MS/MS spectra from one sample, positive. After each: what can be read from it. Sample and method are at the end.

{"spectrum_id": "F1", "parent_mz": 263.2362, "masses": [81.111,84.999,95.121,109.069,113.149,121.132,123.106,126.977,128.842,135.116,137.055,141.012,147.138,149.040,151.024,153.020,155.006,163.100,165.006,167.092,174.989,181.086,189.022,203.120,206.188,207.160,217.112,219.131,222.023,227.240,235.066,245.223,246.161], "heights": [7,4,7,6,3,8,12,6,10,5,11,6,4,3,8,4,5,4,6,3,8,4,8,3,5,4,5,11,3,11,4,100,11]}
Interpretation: Best ion formula, uncertain: C18H31O+. It comes off at 45 s.

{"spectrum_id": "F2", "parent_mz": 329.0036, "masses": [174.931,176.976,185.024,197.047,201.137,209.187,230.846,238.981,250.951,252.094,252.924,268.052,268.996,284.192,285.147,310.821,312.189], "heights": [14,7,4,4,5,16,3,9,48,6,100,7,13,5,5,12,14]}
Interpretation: Reads as inorganic or metal-containing ion. This scan alone may not settle the call. (p = 0.68). It comes off at 50 s.

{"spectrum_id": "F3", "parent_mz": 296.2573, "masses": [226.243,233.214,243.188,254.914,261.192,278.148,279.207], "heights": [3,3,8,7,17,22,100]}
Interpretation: Best ion formula, uncertain: C18H34NO2+. This scan alone may not settle the call. Some main peaks are unassigned, so the spectrum may be mixed. It comes off at 53 s.

{"spectrum_id": "F4", "parent_mz": 663.4538, "charge": "1+", "masses": [137.084,153.834,271.088,324.137,336.260,343.276,379.776,411.764,439.205,475.298,495.266,517.348,551.328,558.514,607.389], "heights": [4,4,3,4,4,4,4,4,15,3,100,4,68,3,22], "annotation": ["","","","","","","","","C26H32O4P+","","C30H40O4P+","","C34H48O4P+","","C38H56O4P+ (loss of C4H8)"]}
Interpretation: [M+H]+ of C42H63O4P; probably Tris(2,4-di-tert-butylphenyl)phosphate, CC(C)(C)c1ccc(OP(=O)(Oc2ccc(C(C)(C)C)cc2C(C)(C)C)Oc2ccc(C(C)(C)C)cc2C(C)(C)C)c(C(C)(C)C)c1 or a near isomer. Class: Organic phosphoric acids and derivatives. (p = 0.74). It comes off at 91 s.
Candidates for C42H63O4P [M+H]+, with the chance of each: Tris(2,4-di-tert-butylphenyl)phosphate, CC(C)(C)c1ccc(OP(=O)(Oc2ccc(C(C)(C)C)cc2C(C)(C)C)Oc2ccc(C(C)(C)C)cc2C(C)(C)C)c(C(C)(C)C)c1: 0.39; tris(3,5-ditert-butylphenyl) phosphate, CC(C)(C)c1cc(OP(=O)(Oc2cc(C(C)(C)C)cc(C(C)(C)C)c2)Oc2cc(C(C)(C)C)cc(C(C)(C)C)c2)cc(C(C)(C)C)c1: 0.04; something else: 0.57

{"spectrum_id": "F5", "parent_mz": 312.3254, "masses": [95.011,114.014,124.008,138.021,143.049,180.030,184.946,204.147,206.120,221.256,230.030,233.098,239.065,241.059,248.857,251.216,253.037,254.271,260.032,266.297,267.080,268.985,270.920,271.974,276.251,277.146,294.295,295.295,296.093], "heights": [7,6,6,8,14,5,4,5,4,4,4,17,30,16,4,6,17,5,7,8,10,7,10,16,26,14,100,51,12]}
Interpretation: The ion is C20H42NO+. This scan alone may not settle the call. It comes off at 106 s.

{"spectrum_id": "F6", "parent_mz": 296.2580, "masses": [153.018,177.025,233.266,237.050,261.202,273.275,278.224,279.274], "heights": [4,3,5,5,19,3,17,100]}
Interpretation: Best ion formula, uncertain: C18H34NO2+. Some main peaks are unassigned, so the spectrum may be mixed. It comes off at 115 s.

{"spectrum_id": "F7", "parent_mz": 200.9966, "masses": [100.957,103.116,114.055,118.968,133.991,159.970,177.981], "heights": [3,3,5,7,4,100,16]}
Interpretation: Reads as inorganic or metal-containing ion. (p = 0.80). It comes off at 118 s.

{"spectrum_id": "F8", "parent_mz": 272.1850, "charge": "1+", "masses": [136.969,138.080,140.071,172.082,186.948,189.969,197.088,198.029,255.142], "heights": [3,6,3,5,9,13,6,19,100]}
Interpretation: Best ion formula, uncertain: C14H26NO4+. This ion alone may not settle the call. Some main peaks are unassigned, so the spectrum may be mixed. It comes off at 196 s.

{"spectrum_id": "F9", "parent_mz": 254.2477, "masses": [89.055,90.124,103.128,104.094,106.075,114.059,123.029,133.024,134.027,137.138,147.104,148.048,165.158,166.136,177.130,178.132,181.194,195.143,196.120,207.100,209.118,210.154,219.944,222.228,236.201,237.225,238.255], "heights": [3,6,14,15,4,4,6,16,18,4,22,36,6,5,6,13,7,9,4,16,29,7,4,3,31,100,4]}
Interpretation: Best ion formula, uncertain: C16H32NO+. This scan alone may not settle the call. Some main peaks are unassigned, so the spectrum may be mixed. It comes off at 225 s.

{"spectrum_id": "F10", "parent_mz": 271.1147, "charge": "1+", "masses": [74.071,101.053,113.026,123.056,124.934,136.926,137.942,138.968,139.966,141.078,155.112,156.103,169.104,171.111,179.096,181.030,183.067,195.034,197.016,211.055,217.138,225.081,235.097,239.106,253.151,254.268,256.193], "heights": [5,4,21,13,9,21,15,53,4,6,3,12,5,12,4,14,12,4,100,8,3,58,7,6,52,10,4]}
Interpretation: Fragments with one fitting formula: 74.071 C2H8N3+. No formula scored well. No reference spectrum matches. It comes off at 257 s.

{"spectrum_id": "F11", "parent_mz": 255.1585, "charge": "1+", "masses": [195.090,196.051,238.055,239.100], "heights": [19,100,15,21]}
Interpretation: The ion is C14H23O4+. This scan alone may not settle the call. Some main peaks are unassigned, so the spectrum may be mixed. It comes off at 276 s.

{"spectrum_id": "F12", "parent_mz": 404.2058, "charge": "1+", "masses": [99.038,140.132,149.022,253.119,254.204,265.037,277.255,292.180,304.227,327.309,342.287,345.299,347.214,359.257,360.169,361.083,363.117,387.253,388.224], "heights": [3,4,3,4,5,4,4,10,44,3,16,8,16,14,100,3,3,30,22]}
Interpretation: The ion is C22H30NO6+. This scan alone may not settle the call. Some main peaks are unassigned, so the spectrum may be mixed. It comes off at 331 s.

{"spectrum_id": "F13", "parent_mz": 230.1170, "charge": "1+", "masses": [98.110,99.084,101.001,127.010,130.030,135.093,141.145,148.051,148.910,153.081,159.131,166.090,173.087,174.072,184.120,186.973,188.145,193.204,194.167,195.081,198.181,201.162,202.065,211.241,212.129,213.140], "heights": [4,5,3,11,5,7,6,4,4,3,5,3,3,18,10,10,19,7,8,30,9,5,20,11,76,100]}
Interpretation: Best ion formula, uncertain: C14H16NO2+. Some main peaks are unassigned, so the spectrum may be mixed. It comes off at 376 s.

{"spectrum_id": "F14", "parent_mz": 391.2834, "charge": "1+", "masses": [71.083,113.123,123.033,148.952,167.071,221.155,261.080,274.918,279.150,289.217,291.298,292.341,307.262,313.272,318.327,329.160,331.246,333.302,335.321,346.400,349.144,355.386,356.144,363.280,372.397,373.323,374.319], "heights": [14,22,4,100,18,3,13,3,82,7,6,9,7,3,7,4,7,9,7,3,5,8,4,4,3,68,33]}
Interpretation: Best ion formula, uncertain: C24H39O4+. Some main peaks are unassigned, so the spectrum may be mixed. It comes off at 410 s.

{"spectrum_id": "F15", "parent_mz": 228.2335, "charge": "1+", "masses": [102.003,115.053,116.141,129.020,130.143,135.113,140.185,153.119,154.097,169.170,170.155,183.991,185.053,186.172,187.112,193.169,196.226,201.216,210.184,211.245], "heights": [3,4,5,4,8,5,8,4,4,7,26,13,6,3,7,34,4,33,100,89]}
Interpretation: No formula scored well. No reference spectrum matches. It comes off at 482 s.

{"spectrum_id": "F16", "parent_mz": 545.3478, "charge": "1+", "masses": [169.139,170.142,313.181,337.402,359.207,363.339,376.359,377.339,413.349,427.355,429.313,433.426,447.077,455.533,457.264,460.150,460.980,464.806,471.556,483.085,485.295,485.942,486.883,487.790,488.441,489.359,498.982,499.964,501.173,506.295,510.371,526.961,527.686,528.319,529.218], "heights": [6,47,8,4,4,3,100,19,6,5,7,4,5,3,12,5,4,5,5,4,23,13,3,5,4,6,5,3,4,3,4,13,5,12,5], "annotation": ["","","","","","","C25H46NO+","","","","","","","","","","","","","","C28H42N2O3P+ (loss of C3H8O)","","","","","","","","","","","","","",""]}
Interpretation: Best ion formula, uncertain: C31H50N2O4P+. This ion alone may not settle the call. (p = 0.70). It comes off at 498 s.

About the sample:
Organism or sample type: Homo sapiens
Mass spectrometer: LTQ Orbitrap Velos
Sample: method: lipidomics, positive mode; treatment: mock infection; time: 12 hours; material: Calu-3 2B4 cells
Title: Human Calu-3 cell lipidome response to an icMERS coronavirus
